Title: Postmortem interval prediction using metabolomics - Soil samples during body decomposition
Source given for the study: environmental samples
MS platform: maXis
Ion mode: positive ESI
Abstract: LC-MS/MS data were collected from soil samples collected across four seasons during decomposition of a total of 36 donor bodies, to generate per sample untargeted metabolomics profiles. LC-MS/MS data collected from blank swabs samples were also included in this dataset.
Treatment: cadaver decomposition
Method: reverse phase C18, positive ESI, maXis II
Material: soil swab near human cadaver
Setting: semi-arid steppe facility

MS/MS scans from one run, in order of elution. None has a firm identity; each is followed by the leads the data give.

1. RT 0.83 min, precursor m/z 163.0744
105.0345 100.00 = C7H5O+
137.0093 12.27
145.0858 17.79
163.0764 97.56 = precursor
Identity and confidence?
Ion C10H11O2+, likely [M+H]+ of C10H10O2; structure open.
Possible structures for C10H10O2 [M+H]+ (probability): 0.25 Allyl benzoate, C=CCOC(=O)c1ccccc1 | 0.10 Benzoylacetone, CC(=O)CC(=O)c1ccccc1 | 0.05 1-(7-methoxycyclohepta-1,3,4,6-tetraen-1-yl)ethanone, COC1=CC=C=CC=C1C(C)=O | 0.60 none of these

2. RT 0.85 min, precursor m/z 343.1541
105.0335 18.57 = C7H5O+
149.0574 3.80
163.0003 4.44
163.0460 9.38
163.0764 100.00 = C10H11O2+
164.0577 2.52
164.0798 17.19
165.0798 2.22
210.9998 2.37
222.1255 2.42
255.2202 2.32
273.0068 3.65
275.0260 3.26
314.0517 2.27
332.2275 2.82
341.0873 2.76
341.1328 2.62
341.3080 3.75
What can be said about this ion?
Likely Di(propylene glycol) dibenzoate, CC(COCC(C)OC(=O)c1ccccc1)OC(=O)c1ccccc1 or a close isomer (C20H22O5, [M+H]+). A better scan would help confirm this.
Possible structures for C20H22O5 [M+H]+ (probability): 0.39 Di(propylene glycol) dibenzoate, CC(COCC(C)OC(=O)c1ccccc1)OC(=O)c1ccccc1 | 0.09 2-(2-benzoyloxypropoxy)propyl benzoate, CC(COC(=O)c1ccccc1)OCC(C)OC(=O)c1ccccc1 | 0.08 3-(3-benzoyloxypropoxy)propyl benzoate, O=C(OCCCOCCCOC(=O)c1ccccc1)c1ccccc1 | 0.07 2-(1-benzoyloxypropan-2-yloxy)propyl benzoate, CC(COC(=O)c1ccccc1)OC(C)COC(=O)c1ccccc1 | 0.37 none of these

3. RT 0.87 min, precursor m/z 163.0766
98.9400 6.68
105.0347 91.85 = C7H5O+
121.0679 11.88
163.0732 100.00
Which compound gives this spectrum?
Composition C10H11O2+; not identified further. A better scan would help confirm this.
Possible structures for C10H10O2 [M+H]+ (probability): 0.23 Benzoylacetone, CC(=O)CC(=O)c1ccccc1 | 0.16 Allyl benzoate, C=CCOC(=O)c1ccccc1 | 0.61 none of these

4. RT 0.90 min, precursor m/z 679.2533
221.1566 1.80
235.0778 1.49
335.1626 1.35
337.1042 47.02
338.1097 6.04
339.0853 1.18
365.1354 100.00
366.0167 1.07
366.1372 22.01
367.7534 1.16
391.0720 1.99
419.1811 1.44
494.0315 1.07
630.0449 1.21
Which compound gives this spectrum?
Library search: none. Ranked ion formulas (unconfirmed): C33H43O15+ 0.25.

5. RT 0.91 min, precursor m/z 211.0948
105.0180 9.36 = C3H5O4+
105.0343 32.42 = C7H5O+ benzoyl
109.0670 8.53
109.0914 12.27
109.1016 11.22 = C8H13+
149.0614 100.00 = C9H9O2+ (*CCOC(=O)c1ccccc1)
161.1703 7.48
169.0268 7.07
176.0759 9.36
186.9585 11.43
192.1933 7.69
192.9990 8.11
193.0885 6.45
195.0976 24.95
195.1254 20.79
197.0042 9.98
206.9484 7.69
211.0954 21.62 = precursor
What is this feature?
[M+H]+ of C11H14O4, probably 2-(2-Hydroxyethoxy)ethyl benzoate, O=C(OCCOCCO)c1ccccc1. A better scan would help confirm this.
Possible structures for C11H14O4 [M+H]+ (probability): 0.77 2-(2-Hydroxyethoxy)ethyl benzoate, O=C(OCCOCCO)c1ccccc1 | 0.23 none of these

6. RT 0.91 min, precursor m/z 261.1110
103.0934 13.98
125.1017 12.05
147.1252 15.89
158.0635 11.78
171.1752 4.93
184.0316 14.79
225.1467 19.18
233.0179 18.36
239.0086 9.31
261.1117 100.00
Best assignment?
Composition C13H18NaO4+; not identified further. Another ion of the same compound would help confirm this.

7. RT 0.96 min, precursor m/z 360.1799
105.0193 4.57 = C3H5O4+
105.0322 4.98 = C7H5O+
135.1239 7.21
142.9500 4.47
157.0854 4.98 = C8H13O3+
158.0367 4.37
163.0735 100.00 = C10H11O2+
164.0778 27.12
165.0781 5.29
181.0925 10.36
192.9894 5.18
199.0851 6.51
201.9511 3.96
239.2140 5.79
305.0901 4.27
331.8724 3.76
343.1373 5.18
344.1701 6.30
Best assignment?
Composition C20H26NO5+; not identified further. A better scan would help confirm this.

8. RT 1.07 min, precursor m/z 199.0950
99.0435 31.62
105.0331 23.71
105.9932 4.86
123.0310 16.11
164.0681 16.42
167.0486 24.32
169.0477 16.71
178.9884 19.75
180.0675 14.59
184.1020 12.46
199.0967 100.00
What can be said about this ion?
Ion formula probably C10H15O4+. Another ion of the same compound would help confirm this.
